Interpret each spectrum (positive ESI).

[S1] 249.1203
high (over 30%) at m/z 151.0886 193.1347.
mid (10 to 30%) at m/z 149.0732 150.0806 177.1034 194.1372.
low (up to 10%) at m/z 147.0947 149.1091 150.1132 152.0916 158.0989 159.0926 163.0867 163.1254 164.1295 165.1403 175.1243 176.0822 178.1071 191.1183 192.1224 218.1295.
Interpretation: Ranked ion formulas (unconfirmed): C13H17N2O3+ (score 0.16, explains 79%). By mass alone: 165.1403 C10H17N2+. RT = 3.4 min

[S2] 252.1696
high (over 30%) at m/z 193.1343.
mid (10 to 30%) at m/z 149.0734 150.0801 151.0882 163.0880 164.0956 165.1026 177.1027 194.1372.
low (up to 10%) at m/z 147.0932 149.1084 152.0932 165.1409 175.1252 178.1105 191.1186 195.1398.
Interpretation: Ranked ion formulas (unconfirmed): C13H22N3O2+ (score 0.65, explains 88%). Top candidate: [M+H]+ of C13H21N3O2. Assuming C13H22N3O2+: assigned ions: 193.1343 C11H17N2O+, 191.1186 C11H15N2O+, 177.1027 C10H13N2O+, 175.1252 C11H15N2+, 165.1409 C10H17N2+, 165.1026 C9H13N2O+, 163.0880 C9H11N2O+, 151.0882 C8H11N2O+, 149.1084 C9H13N2+, 147.0932 C9H11N2+. RT = 5.5 min

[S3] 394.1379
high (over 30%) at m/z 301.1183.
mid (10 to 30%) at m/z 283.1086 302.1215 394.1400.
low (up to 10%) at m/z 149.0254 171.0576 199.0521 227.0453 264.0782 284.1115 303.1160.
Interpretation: Ranked ion formulas (unconfirmed): C21H20N3O5+ (score 0.28, explains 95%); C19H19F3N3O3+ (score 0.24, explains 100%). RT = 6.0 min

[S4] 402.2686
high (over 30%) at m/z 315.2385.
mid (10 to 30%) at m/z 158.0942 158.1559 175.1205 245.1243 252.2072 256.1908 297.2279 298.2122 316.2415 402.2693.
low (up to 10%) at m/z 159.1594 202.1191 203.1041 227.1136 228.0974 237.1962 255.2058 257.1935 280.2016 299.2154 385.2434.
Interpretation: Unknown. RT = 6.5 min

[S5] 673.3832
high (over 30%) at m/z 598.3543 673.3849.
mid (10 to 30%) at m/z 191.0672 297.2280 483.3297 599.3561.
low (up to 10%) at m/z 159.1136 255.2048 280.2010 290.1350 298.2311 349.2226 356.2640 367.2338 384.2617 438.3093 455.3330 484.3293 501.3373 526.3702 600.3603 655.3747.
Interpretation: Ranked ion formulas (unconfirmed): C40H53N2O7+ (score 0.15, explains 100%); C33H58N2O10P+ (score 0.10, explains 100%). Mass differences fit H2O to 655.3747, C2H5NO2 to 598.3543. RT = 7.1 min

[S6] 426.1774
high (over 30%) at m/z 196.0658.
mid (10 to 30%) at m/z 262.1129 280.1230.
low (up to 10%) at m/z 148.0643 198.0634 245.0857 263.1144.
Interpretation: Ion C18H28N5O5S+, likely [M+H]+ of C18H27N5O5S; structure open. RT = 7.6 min.
Peak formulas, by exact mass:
- 198.0634 C6H8N5O3+
- 280.1230 C12H18N5OS+

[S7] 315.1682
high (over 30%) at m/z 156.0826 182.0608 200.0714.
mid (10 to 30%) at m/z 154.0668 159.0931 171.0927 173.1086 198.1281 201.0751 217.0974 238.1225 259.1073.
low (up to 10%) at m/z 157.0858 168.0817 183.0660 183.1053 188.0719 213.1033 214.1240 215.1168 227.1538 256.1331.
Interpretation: Ranked ion formulas (unconfirmed): C18H23N2O3+ (score 0.54, explains 92%). Top candidate: [M+H]+ of C18H22N2O3. Assuming C18H23N2O3+: fragments: 259.1073 C14H15N2O3+, 256.1331 C16H18NO2+, 238.1225 C16H16NO+, 227.1538 C15H19N2+, 217.0974 C12H13N2O2+, 215.1168 C13H15N2O+, 214.1240 C14H16NO+, 213.1033 C13H13N2O+, 200.0714 C12H10NO2+, 198.1281 C14H16N+, 188.0719 C11H10NO2+, 182.0608 C12H8NO+, 173.1086 C11H13N2+, 171.0927 C11H11N2+, 168.0817 C12H10N+, 159.0931 C10H11N2+, 156.0826 C11H10N+, 154.0668 C11H8N+. Mass differences fit C4H8 to 259.1073. RT = 8.7 min

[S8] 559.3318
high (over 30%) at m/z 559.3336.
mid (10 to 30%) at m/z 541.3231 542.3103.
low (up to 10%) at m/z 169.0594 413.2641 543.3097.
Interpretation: Ion C29H48N2NaO7+, likely [M+Na]+ of C29H48N2O7; structure open. RT = 9.5 min.
Possible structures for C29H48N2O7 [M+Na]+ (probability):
- 0.23 Gln-CA, CC(CCC(=O)NC(CCC(N)=O)C(=O)O)C1CCC2C3C(O)CC4CC(O)CCC4(C)C3CC(O)C12C
- 0.04 CC(CCC(=O)NC(CCC(N)=O)C(=O)O)C1CCC2C3CC(O)C4CC(O)CCC4(C)C3CC(O)C12C (in silico)
- 0.73 something else
Peak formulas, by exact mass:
- 541.3231 C29H46N2NaO6+
- 542.3103 C29H45NNaO7+
- 543.3097 C28H44N2NaO7+
- 559.3336 C29H48N2NaO7+ (precursor)

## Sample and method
Organism: Streptomyces
MS platform: Bruker maXis ESI Quadrupole TOF
Study design: Extracts of many Streptomyces strains, mostly insect-associated, were profiled by untargeted LC-MS metabolomics to compare chemical diversity. Each run is a different strain grown on agar, so the design is a strain survey without defined replicate groups.
Preparation in this study: Strains grown on YPM agar up to 14 days; agar cores extracted with MeOH, SPE (Evolute ABN), C18 UPLC with water/MeOH 0.1% formic acid gradient, Bruker maXis Q-TOF positive ESI, m/z 150-1550.
Material: agar culture extract
Extract: methanol, solid phase extraction
Medium: YPM agar
